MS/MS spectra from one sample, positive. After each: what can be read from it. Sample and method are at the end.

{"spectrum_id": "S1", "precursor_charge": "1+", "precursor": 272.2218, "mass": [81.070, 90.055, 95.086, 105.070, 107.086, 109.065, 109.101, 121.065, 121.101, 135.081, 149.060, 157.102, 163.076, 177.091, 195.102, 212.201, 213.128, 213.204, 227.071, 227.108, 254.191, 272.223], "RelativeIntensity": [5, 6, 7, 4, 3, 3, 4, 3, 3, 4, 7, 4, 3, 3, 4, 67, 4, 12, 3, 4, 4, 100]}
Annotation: Fragments with one fitting formula: 109.101 C8H13+, 95.086 C7H11+, 90.055 C3H8NO2+, 81.070 C6H9+. No formula scored well. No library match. Retention time: 365 s.

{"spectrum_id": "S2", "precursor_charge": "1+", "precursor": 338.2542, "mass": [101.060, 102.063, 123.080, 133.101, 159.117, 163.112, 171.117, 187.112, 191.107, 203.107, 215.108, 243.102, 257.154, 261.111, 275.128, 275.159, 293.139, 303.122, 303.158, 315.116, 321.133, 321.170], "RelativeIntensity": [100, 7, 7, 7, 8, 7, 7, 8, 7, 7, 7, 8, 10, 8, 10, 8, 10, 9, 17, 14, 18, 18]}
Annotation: Fragments with one fitting formula: 171.117 C13H15+, 159.117 C12H15+, 133.101 C10H13+. No formula scored well. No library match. Retention time: 366 s.

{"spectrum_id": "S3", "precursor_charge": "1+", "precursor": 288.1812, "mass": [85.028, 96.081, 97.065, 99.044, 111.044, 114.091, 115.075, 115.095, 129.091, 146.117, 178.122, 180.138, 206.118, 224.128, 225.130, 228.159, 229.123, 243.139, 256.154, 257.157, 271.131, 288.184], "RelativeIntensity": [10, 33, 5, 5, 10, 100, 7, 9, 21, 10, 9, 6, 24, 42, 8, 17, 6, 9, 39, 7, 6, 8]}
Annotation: Fragments with one fitting formula: 96.081 C6H10N+, 85.028 C4H5O2+. No formula scored well. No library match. Retention time: 370 s.

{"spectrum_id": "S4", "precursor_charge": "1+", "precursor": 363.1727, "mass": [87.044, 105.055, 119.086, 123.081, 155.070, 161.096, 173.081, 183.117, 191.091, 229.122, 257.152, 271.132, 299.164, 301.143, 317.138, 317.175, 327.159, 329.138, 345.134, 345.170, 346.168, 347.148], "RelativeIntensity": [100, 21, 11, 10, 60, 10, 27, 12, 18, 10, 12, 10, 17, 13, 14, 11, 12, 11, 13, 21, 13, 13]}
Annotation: Likely calcium adduct ion: CaC15H31O7+. Retention time: 375 s.

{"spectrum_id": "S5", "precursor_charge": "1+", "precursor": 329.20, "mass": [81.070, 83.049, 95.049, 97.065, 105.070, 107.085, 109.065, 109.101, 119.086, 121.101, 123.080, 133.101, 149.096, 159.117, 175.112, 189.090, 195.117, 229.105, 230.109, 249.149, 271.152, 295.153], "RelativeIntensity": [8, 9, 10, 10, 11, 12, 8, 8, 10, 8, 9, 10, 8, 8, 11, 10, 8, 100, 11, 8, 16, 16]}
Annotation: Fragments with one fitting formula: 159.117 C12H15+, 121.101 C9H13+, 119.086 C9H11+, 109.101 C8H13+, 107.085 C8H11+, 105.070 C8H9+, 81.070 C6H9+. No formula scored well. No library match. Retention time: 375 s.

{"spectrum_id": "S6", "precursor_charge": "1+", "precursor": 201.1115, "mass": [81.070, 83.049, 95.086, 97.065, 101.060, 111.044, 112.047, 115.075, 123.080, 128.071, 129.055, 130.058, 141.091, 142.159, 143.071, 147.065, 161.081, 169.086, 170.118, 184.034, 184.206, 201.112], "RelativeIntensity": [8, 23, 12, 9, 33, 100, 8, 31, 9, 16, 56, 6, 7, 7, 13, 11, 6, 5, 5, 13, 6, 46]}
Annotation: Fragments with one fitting formula: 95.086 C7H11+, 81.070 C6H9+. No formula scored well. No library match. Retention time: 376 s.

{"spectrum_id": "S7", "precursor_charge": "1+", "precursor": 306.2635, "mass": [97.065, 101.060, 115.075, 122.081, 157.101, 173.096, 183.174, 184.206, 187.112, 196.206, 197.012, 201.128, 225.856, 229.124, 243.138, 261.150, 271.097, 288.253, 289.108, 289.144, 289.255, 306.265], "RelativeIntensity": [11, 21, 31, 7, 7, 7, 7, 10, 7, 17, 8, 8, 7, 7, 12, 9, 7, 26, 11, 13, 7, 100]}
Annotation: Fragments with one fitting formula: 122.081 C4H12NO3+. No formula scored well. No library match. Retention time: 377 s.

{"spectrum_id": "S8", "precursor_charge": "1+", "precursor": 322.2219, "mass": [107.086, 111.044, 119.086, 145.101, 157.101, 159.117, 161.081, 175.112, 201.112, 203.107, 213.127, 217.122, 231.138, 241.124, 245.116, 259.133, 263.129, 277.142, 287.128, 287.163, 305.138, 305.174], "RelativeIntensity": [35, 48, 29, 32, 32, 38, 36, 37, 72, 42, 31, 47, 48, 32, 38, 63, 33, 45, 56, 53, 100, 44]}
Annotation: Fragments with one fitting formula: 159.117 C12H15+, 145.101 C11H13+, 119.086 C9H11+, 107.086 C8H11+. No formula scored well. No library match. Retention time: 377 s.

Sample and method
Source given for the study: environmental samples
Instrument: Q Exactive
Preparation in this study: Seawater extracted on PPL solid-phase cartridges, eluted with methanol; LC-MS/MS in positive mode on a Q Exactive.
Method: positive mode
Extract: PPL solid-phase extraction
Material: seawater dissolved organic matter
Dataset: Marine DOM Hawaii K-Bay Survey
Tags: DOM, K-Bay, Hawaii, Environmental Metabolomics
